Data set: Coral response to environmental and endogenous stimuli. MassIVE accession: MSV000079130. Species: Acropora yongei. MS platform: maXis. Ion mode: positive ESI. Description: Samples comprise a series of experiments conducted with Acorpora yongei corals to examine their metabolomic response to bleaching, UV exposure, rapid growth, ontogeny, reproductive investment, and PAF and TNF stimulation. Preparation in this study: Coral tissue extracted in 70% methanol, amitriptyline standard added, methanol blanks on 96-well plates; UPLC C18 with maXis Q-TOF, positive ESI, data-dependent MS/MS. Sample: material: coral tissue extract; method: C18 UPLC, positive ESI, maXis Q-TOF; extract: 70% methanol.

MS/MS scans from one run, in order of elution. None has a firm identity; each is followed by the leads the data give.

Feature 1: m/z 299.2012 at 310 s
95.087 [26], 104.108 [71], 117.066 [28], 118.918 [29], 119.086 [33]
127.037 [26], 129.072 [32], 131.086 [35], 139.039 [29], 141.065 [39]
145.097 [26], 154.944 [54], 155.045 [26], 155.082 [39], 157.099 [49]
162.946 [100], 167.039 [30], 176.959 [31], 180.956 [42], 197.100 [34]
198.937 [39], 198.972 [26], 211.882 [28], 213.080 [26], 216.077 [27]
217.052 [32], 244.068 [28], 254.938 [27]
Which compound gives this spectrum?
Ion formula C20H27O2+; adduct and structure open. This scan alone may not settle the call. Much of the strong signal is not assigned to this ion.

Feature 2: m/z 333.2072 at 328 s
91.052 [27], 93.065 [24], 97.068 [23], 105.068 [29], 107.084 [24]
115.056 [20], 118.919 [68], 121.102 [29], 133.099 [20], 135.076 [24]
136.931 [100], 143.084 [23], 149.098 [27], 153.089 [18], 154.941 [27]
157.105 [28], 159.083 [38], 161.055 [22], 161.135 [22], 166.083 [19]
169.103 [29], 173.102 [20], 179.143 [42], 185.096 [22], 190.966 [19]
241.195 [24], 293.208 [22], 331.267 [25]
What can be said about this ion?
Ion formula probably C20H29O4+. Much of the strong signal is not assigned to this ion.

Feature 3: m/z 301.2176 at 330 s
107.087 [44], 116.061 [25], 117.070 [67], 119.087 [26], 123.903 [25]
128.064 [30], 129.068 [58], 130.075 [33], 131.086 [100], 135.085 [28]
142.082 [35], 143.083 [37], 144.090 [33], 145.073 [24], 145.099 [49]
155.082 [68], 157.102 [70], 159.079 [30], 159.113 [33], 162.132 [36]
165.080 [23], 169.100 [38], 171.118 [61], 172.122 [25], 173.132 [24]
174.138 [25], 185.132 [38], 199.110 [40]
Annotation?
Ion formula C20H29O2+; adduct and structure open. Much of the strong signal is not assigned to this ion.

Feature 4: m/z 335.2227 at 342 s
95.050 [25] <C6H7O+>, 95.083 [100], 97.062 [28], 99.078 [30], 105.070 [36] <C8H9+>
107.049 [53] <C7H7O+>, 107.084 [27] <C8H11+>, 109.101 [92] <C8H13+>, 117.071 [27] <C9H9+>, 119.085 [61] <C9H11+>
121.066 [31] <C8H9O+>, 125.062 [40], 129.072 [66] <C10H9+>, 131.086 [58] <C10H11+>, 133.099 [36]
136.931 [34], 137.096 [41] <C9H13O+>, 142.078 [32], 143.087 [48] <C11H11+>, 145.096 [31]
154.943 [29], 155.084 [38] <C12H11+>, 155.106 [64] <C9H15O2+>, 157.102 [35] <C12H13+>, 161.096 [32] <C11H13O+>
167.084 [25] <C13H11+>, 175.113 [25] <C12H15O+>, 185.095 [38]
What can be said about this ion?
Likely formula C20H30O4 ([M+H]+, ion C20H31O4+).

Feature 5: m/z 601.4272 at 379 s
95.085 [50] <C7H11+>, 105.072 [64] <C8H9+>, 107.085 [52] <C8H11+>, 117.071 [66] <C9H9+>, 119.087 [55] <C9H11+>
121.101 [71] <C9H13+>, 131.086 [60] <C10H11+>, 133.100 [75] <C10H13+>, 135.117 [46] <C10H15+>, 143.085 [40] <C11H11+>
145.100 [74] <C11H13+>, 147.115 [86] <C11H15+>, 149.131 [90] <C11H17+>, 159.114 [50], 171.114 [60]
185.133 [46] <C14H17+>, 193.119 [38], 195.141 [50], 211.150 [41] <C16H19+>, 271.170 [40] <C18H23O2+>
283.192 [68] <C16H27O4+>, 299.203 [38] <C20H27O2+>, 301.213 [100] <C20H29O2+>, 341.212 [87] <C22H29O3+>, 342.213 [43]
423.242 [38], 473.342 [37] <C33H45O2+>, 601.426 [95] <C40H57O4+ (precursor)>
What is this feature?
Ion formula probably C40H57O4+. This ion alone may not settle the call.

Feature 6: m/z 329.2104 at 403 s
93.069 [28] <C7H9+>, 94.070 [20], 105.069 [37] <C8H9+>, 107.049 [26] <C7H7O+>, 109.102 [32] <C8H13+>
115.057 [32], 116.069 [27], 117.068 [63] <C9H9+>, 119.084 [44] <C9H11+>, 121.101 [27] <C9H13+>
129.069 [27] <C10H9+>, 131.085 [100] <C10H11+>, 132.089 [18], 133.100 [51] <C10H13+>, 134.096 [18]
135.116 [26] <C10H15+>, 143.082 [23], 145.102 [40] <C11H13+>, 147.079 [20] <C10H11O+>, 147.117 [25] <C11H15+>
159.117 [46] <C12H15+>, 161.132 [18] <C12H17+>, 171.116 [20] <C13H15+>, 172.120 [18], 173.133 [19] <C13H17+>
185.134 [27] <C14H17+>, 199.147 [21] <C15H19+>, 252.265 [25]
What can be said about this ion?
Ion formula probably C21H29O3+.

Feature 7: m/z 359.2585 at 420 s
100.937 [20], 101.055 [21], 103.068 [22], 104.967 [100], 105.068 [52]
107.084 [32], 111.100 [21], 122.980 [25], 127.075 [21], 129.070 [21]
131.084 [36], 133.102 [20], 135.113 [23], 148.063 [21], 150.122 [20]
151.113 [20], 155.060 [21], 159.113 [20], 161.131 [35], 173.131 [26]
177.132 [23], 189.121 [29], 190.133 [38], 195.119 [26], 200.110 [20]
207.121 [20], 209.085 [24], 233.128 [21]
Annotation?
Ion formula probably C23H35O3+. Much of the strong signal is not assigned to this ion.

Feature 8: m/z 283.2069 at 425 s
105.070 [28] <C8H9+>, 105.114 [17], 117.071 [29] <C9H9+>, 128.058 [50], 129.070 [47] <C10H9+>
131.087 [17] <C10H11+>, 141.069 [52] <C11H9+>, 141.092 [20], 143.088 [27], 144.089 [25]
145.098 [25], 155.086 [46] <C12H11+>, 157.099 [25] <C12H13+>, 166.076 [25], 167.085 [32] <C13H11+>
171.117 [53] <C13H15+>, 172.125 [17], 173.128 [25], 181.102 [71] <C14H13+>, 183.117 [100] <C14H15+>
185.132 [47] <C14H17+ (loss of C6H10O)>, 187.112 [37] <C13H15O+ (loss of C7H12)>, 195.115 [52] <C15H15+ (loss of C5H12O)>, 197.129 [21], 199.144 [29]
209.131 [23] <C16H17+ (loss of C4H10O)>, 223.145 [86] <C17H19+ (loss of C3H8O)>, 237.160 [34]
Best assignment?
Ion formula probably C20H27O+.

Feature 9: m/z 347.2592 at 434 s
91.052 [28], 95.086 [21] <C7H11+>, 105.070 [75] <C8H9+>, 107.049 [100] <C7H7O+>, 108.052 [26]
117.070 [32] <C9H9+>, 119.051 [24] <C8H7O+>, 119.085 [33] <C9H11+>, 129.071 [70] <C10H9+>, 131.085 [62] <C10H11+>
133.064 [29] <C9H9O+>, 133.100 [19] <C10H13+>, 134.105 [23], 135.080 [24] <C9H11O+>, 140.116 [25]
143.087 [34] <C11H11+>, 145.102 [23] <C11H13+>, 147.080 [24] <C10H11O+>, 147.118 [31] <C11H15+>, 157.098 [22]
159.114 [19], 170.104 [20], 171.117 [25] <C13H15+>, 173.131 [19] <C13H17+>, 175.110 [20] <C12H15O+>
191.144 [25] <C13H19O+>, 199.117 [24], 217.157 [28] <C15H21O+>
What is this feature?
Ion formula probably C22H35O3+.

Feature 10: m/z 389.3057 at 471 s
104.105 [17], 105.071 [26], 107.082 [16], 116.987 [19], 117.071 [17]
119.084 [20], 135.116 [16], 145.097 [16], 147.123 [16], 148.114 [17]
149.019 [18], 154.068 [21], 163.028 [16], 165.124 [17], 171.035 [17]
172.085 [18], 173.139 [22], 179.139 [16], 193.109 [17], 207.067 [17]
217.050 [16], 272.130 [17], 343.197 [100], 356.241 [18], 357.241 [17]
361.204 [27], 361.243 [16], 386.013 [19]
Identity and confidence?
Ion formula probably C25H41O3+. This ion alone may not settle the call. Much of the strong signal is not assigned to this ion.

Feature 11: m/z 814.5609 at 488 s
151.084 [10], 173.128 [10], 184.073 [100], 185.071 [10], 198.135 [11]
299.195 [9], 331.224 [11] <C21H31O3+>, 341.179 [9], 350.341 [10] <C23H44NO+>, 383.259 [18]
384.270 [9], 386.258 [9], 453.210 [10], 455.288 [10], 457.222 [10] <C19H38O10P+>
457.286 [9], 458.236 [11], 525.815 [9], 563.325 [11], 592.439 [9]
648.435 [10], 710.482 [9], 729.508 [9] <C40H74O9P+ (loss of C4H7NO)>, 795.649 [10], 796.555 [21] <C44H79NO9P+ (loss of H2O)>
810.527 [14], 812.543 [18], 814.560 [39] <C44H81NO10P+ (precursor)>
Best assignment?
Likely formula C44H80NO10P ([M+H]+, ion C44H81NO10P+).

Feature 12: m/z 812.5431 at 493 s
113.096 [8] <C7H13O+>, 119.090 [7], 124.999 [9] <C2H6O4P+>, 161.100 [8], 164.079 [8]
175.143 [8], 184.073 [100] <C5H15NO4P+>, 185.075 [12], 185.137 [9], 200.947 [8]
218.924 [8], 224.868 [8], 294.939 [9], 330.914 [10], 386.881 [10]
403.288 [9], 447.312 [8] <C27H43O5+>, 494.101 [7], 500.825 [7], 501.360 [8]
532.266 [8] <C25H43NO9P+>, 619.421 [8], 689.470 [8], 771.264 [8], 794.534 [9] <C44H77NO9P+ (loss of H2O)>
795.550 [18], 808.552 [9], 812.537 [32] <C44H79NO10P+ (precursor)>
Which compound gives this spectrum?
Likely formula C44H78NO10P ([M+H]+, ion C44H79NO10P+). Likely class: Glycerophospholipids.

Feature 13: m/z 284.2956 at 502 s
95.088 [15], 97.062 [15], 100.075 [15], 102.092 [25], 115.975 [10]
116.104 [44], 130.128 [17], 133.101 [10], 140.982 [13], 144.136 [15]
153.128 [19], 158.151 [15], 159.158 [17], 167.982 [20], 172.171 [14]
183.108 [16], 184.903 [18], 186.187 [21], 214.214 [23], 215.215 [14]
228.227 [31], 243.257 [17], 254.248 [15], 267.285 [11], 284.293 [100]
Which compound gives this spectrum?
Likely formula C18H37NO ([M+H]+, ion C18H38NO+).

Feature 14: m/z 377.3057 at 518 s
95.086 [20] <C7H11+>, 107.082 [21], 111.079 [12] <C7H11O+>, 121.103 [18] <C9H13+>, 123.081 [100] <C8H11O+>
124.085 [11], 124.118 [13], 131.084 [11] <C10H11+>, 137.097 [11] <C9H13O+>, 147.111 [12]
149.095 [17] <C10H13O+>, 149.136 [12], 162.135 [12], 163.145 [11], 176.129 [13]
179.144 [39] <C12H19O+>, 257.199 [12], 305.242 [11], 317.239 [11], 317.285 [20] <C22H37O+ (loss of C2H4O2)>
321.239 [68] <C20H33O3+ (loss of C4H8)>, 322.241 [18], 331.301 [15] <C23H39O+ (loss of CH2O2)>, 335.274 [14], 341.280 [11] <C24H37O+ (loss of 2 H2O)>
351.285 [11], 359.299 [15], 377.304 [53] <C24H41O3+ (precursor)>
What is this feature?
Ion formula probably C24H41O3+.

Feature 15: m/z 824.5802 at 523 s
104.109 [9], 184.074 [100], 185.075 [9], 217.099 [7], 243.944 [13]
243.966 [7], 336.925 [8], 337.224 [7], 348.883 [7], 367.209 [9]
374.914 [10], 401.950 [7], 420.905 [7], 433.297 [7], 446.907 [8]
481.266 [8], 482.797 [8], 551.841 [8], 637.468 [10], 638.501 [8]
677.866 [10], 761.474 [10], 806.578 [9] <C46H81NO8P+ (loss of H2O)>, 808.588 [8], 821.548 [15]
821.614 [8], 822.554 [15], 824.575 [21] <C46H83NO9P+ (precursor)>
What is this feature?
Likely formula C46H82NO9P ([M+H]+, ion C46H83NO9P+). Likely class: Glycerophospholipids.

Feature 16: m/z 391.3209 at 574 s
95.084 [4] <C7H11+>, 96.048 [4], 107.081 [5], 109.063 [8], 118.079 [4]
119.084 [5] <C9H11+>, 121.108 [5], 123.080 [11] <C8H11O+>, 133.103 [4], 135.081 [13] <C9H11O+>
149.138 [11], 161.135 [6], 165.127 [4], 167.143 [5] <C11H19O+>, 179.143 [100] <C12H19O+>
180.149 [16], 181.152 [5], 189.166 [5], 191.145 [4], 193.160 [4] <C13H21O+>
203.185 [4], 206.163 [5], 231.225 [5], 331.308 [5], 344.334 [4]
347.295 [6] <C23H39O2+ (loss of C2H4O)>, 359.298 [10] <C24H39O2+ (loss of CH4O)>, 391.322 [8] <C25H43O3+ (precursor)>
Annotation?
Ion formula probably C25H43O3+.

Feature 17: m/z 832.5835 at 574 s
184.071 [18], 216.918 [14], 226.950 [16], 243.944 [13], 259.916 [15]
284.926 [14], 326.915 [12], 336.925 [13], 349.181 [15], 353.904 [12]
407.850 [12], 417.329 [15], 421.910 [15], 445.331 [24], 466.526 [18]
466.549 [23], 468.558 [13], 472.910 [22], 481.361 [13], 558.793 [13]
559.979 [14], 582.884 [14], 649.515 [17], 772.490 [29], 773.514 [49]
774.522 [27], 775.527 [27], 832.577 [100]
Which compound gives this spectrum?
Ion formula probably C46H84NNaO8P+.

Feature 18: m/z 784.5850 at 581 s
124.993 [10], 132.959 [10], 184.074 [100], 185.078 [11], 186.116 [11]
187.073 [10] <C5H16O5P+>, 200.953 [17], 201.956 [10], 221.130 [10], 226.947 [12]
243.937 [10], 251.127 [13] <C14H19O4+>, 289.144 [10], 308.898 [12], 310.832 [10]
310.926 [15], 336.213 [9], 352.913 [10], 378.917 [10], 404.921 [11]
446.907 [10], 447.889 [10], 559.456 [13], 734.842 [12], 766.573 [32] <C44H81NO7P+ (loss of H2O)>
767.629 [18], 768.595 [16], 782.448 [15]
Which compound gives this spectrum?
Ion formula probably C44H83NO8P+.

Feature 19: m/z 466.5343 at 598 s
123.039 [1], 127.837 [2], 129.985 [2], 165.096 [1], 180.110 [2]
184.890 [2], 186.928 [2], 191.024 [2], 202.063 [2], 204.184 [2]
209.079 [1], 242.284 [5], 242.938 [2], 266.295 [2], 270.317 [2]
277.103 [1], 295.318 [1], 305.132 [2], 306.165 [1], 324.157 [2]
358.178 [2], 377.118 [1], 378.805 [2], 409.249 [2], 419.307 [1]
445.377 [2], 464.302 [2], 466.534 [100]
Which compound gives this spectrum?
Ion formula probably C32H68N+.

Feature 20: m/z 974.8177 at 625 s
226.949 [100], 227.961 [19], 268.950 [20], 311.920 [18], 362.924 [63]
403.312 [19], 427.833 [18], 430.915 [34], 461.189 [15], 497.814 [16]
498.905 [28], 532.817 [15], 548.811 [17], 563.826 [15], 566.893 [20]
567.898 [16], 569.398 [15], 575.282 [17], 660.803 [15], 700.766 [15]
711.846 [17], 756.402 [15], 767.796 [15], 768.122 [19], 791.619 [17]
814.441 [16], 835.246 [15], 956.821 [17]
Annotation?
Ion formula probably C63H108NO6+. Much of the strong signal is not assigned to this ion.

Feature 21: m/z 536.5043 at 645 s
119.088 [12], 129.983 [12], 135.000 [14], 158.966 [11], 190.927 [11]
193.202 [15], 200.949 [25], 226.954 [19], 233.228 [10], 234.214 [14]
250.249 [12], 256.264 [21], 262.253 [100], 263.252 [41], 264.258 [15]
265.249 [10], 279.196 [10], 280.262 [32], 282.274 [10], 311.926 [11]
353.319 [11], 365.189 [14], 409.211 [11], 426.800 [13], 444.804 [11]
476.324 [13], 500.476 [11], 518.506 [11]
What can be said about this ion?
Ion formula probably C34H66NO3+. Much of the strong signal is not assigned to this ion.
